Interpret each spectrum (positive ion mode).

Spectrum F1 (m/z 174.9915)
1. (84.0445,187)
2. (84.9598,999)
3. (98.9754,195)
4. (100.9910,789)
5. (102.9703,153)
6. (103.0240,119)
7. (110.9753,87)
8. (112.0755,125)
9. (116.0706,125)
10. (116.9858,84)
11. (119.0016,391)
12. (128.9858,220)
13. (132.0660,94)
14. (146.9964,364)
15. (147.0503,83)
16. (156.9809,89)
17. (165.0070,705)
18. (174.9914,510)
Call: Likely metal adduct ion. Retention 23 s.

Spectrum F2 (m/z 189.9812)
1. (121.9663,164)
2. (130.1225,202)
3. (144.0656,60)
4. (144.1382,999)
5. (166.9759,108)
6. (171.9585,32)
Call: No formula scored well. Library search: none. Retention 42 s.

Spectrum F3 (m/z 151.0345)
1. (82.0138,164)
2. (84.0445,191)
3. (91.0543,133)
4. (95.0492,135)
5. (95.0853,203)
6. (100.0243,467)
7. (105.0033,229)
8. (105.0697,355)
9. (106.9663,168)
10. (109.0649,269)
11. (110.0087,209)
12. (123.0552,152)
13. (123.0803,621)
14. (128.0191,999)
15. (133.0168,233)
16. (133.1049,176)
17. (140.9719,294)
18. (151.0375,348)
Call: Fragments with one fitting formula: 91.0543 C7H7+, 84.0445 C4H6NO+. No formula scored well. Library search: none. Retention 23 s.

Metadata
Study organism: Homo sapiens
Mass spectrometer: Q Exactive
Study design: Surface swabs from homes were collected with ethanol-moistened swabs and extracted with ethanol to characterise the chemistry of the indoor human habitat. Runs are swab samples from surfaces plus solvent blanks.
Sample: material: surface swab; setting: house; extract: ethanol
Dataset: Homechem LCMS data
Keywords: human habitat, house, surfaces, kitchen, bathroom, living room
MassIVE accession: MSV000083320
